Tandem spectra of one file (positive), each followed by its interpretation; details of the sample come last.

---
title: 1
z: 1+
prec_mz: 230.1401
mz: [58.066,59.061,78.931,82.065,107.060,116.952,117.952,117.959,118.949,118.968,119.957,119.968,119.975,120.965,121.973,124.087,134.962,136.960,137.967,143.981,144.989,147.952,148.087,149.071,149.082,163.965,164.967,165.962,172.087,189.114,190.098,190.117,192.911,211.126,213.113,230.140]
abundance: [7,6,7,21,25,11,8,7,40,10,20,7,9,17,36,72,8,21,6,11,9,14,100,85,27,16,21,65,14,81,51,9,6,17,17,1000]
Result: Ion formula C12H16N5+; adduct and structure open. tR 7.7 min.

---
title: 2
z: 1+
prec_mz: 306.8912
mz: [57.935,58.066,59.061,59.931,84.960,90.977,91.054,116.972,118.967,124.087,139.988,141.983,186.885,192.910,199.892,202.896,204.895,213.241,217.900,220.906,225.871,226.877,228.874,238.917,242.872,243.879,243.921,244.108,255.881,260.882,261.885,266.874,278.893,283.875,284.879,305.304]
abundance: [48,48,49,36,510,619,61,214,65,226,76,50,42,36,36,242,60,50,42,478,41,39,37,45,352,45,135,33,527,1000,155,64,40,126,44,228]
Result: Reads as inorganic or metal-containing ion. tR 7.7 min.

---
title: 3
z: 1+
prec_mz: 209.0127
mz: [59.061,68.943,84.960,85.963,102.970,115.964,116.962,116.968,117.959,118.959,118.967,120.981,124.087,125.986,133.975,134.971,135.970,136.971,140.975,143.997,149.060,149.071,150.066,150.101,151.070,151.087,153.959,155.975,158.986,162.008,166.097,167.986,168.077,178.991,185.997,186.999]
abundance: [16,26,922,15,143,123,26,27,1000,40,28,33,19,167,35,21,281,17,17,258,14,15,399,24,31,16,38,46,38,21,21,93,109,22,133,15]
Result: Reads as inorganic or metal-containing ion. tR 7.7 min.

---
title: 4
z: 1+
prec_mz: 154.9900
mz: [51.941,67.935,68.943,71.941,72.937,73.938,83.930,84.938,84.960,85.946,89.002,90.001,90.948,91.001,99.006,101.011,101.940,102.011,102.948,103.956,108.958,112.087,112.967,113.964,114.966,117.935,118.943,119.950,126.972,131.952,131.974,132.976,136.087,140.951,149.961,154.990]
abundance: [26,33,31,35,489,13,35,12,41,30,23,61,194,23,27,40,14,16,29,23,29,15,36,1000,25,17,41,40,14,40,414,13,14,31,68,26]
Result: Reads as inorganic or metal-containing ion. tR 7.7 min.

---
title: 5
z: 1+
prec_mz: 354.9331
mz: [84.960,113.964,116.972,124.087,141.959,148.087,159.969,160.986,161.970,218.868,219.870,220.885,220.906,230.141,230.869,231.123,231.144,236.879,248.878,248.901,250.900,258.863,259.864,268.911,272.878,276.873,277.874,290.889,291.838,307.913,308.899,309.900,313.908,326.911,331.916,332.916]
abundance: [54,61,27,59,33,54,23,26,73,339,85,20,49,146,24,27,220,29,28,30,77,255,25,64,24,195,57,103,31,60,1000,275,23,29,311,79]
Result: Reads as inorganic or metal-containing ion. tR 7.7 min.

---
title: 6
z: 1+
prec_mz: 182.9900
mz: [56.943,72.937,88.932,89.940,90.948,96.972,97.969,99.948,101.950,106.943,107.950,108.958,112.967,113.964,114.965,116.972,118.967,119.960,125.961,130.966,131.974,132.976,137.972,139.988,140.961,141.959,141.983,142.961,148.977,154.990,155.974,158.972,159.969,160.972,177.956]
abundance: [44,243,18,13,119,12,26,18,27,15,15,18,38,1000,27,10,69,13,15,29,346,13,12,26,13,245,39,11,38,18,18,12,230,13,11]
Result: Reads as inorganic or metal-containing ion. tR 7.7 min.

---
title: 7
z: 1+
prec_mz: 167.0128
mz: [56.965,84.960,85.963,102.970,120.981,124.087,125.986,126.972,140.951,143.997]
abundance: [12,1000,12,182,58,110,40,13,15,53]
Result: Reads as inorganic or metal-containing ion. tR 7.8 min.

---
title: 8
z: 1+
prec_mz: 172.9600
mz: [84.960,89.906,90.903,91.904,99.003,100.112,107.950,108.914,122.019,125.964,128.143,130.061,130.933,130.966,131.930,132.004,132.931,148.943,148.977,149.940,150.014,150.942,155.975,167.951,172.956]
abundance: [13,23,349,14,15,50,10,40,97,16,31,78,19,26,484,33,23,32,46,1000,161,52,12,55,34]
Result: Reads as inorganic or metal-containing ion. tR 7.8 min.

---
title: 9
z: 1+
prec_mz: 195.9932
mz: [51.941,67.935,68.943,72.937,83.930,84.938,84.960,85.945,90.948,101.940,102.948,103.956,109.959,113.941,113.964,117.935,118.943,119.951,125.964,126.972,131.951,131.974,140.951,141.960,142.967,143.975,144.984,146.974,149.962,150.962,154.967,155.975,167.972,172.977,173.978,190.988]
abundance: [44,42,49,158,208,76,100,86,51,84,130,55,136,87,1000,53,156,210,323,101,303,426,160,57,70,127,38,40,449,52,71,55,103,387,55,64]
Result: Reads as inorganic or metal-containing ion. tR 7.8 min.

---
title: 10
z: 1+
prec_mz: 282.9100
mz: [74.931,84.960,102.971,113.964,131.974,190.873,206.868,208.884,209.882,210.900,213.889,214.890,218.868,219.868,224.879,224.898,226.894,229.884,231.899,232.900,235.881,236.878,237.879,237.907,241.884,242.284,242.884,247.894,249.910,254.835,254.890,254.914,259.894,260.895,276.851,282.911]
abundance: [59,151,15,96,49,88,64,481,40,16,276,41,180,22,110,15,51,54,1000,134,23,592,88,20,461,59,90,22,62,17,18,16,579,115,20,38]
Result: Reads as inorganic or metal-containing ion. tR 7.8 min.

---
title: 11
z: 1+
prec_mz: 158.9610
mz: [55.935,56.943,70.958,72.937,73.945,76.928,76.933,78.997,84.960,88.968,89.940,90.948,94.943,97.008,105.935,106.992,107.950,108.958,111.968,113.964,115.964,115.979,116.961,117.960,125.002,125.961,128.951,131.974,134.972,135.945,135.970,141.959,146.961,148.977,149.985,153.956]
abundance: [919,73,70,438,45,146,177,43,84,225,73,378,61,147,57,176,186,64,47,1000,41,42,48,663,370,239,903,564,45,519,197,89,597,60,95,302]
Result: Reads as inorganic or metal-containing ion. tR 7.8 min.

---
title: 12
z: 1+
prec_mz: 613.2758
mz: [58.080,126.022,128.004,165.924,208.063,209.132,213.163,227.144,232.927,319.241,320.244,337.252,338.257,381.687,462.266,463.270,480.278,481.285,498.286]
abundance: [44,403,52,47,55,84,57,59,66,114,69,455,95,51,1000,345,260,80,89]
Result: Tentatively 3-Sulfocholyltaurine, CC(CCC(=O)NCCS(=O)(=O)O)C1CCC2C3C(O)CC4CC(OS(=O)(=O)O)CCC4(C)C3CC(O)C12C or a related isomer (C26H45NO10S2, [M+NH4]+). Class: Steroids and steroid derivatives. tR 7.8 min.
Chance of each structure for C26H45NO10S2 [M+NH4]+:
- 28% 3-Sulfocholyltaurine, CC(CCC(=O)NCCS(=O)(=O)O)C1CCC2C3C(O)CC4CC(OS(=O)(=O)O)CCC4(C)C3CC(O)C12C
- 14% CC(CCC(=O)NCCS(=O)(=O)O)C1CCC2C3C(OS(=O)(=O)O)CC4CC(O)CCC4(C)C3CC(O)C12C
- 3% CC(CCC(=O)NCCS(=O)(=O)O)C1CCC2C3C(O)CC4CC(O)CCC4(C)C3CC(OS(=O)(=O)O)C12C (in silico)
- 55% none of these
Peaks:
- m/z 126.022 C2H8NO3S+
- m/z 208.063 C7H14NO4S+
- m/z 213.163 C16H21+
- m/z 227.144 C16H19O+
- m/z 481.285 C23H45O8S+

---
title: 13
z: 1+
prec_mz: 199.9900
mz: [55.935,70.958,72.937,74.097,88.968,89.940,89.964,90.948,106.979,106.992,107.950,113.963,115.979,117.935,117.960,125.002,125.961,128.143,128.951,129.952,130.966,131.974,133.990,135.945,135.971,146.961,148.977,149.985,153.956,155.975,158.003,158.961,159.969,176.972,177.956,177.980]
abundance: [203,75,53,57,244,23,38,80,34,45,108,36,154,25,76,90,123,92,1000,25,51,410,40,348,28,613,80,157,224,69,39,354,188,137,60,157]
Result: Reads as inorganic or metal-containing ion. tR 7.8 min.

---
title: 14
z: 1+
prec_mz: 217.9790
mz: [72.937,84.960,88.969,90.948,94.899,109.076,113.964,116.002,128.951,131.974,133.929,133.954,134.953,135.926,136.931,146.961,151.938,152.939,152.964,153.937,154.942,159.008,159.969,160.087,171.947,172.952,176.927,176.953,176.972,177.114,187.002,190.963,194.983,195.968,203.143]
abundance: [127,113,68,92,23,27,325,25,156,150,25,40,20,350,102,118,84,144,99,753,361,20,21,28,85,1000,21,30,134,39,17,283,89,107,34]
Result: Reads as inorganic or metal-containing ion. tR 7.8 min.

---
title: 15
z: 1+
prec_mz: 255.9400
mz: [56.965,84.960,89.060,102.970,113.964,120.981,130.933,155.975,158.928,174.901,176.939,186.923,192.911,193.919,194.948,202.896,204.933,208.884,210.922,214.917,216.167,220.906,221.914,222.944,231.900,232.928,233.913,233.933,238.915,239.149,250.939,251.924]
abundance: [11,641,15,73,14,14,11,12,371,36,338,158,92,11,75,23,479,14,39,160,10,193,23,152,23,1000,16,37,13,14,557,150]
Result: Reads as inorganic or metal-containing ion. tR 7.8 min.

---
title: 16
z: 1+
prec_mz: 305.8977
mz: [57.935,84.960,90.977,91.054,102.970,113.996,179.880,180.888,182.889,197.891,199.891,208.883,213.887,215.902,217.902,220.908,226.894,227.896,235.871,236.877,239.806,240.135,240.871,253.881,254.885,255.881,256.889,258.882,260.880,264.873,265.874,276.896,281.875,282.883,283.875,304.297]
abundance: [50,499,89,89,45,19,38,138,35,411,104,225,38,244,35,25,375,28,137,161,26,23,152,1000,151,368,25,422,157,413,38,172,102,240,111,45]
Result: Reads as inorganic or metal-containing ion. tR 7.8 min.

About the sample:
Species: Mus musculus
Mass spectrometer: Q Exactive
Preparation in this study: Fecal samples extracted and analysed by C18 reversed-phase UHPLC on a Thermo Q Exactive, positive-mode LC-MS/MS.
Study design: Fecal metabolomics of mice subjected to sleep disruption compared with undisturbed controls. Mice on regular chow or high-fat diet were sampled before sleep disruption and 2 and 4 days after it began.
Run details: strain: C57BL/6N; method: C18 RP UHPLC, Q Exactive, positive mode; treatment: sleep disruption; material: feces; medium: regular chow diet; time: before sleep disruption; latitude and longitude as deposited: 42.06 N, 87.67 W
Project: ONR MouseStudy
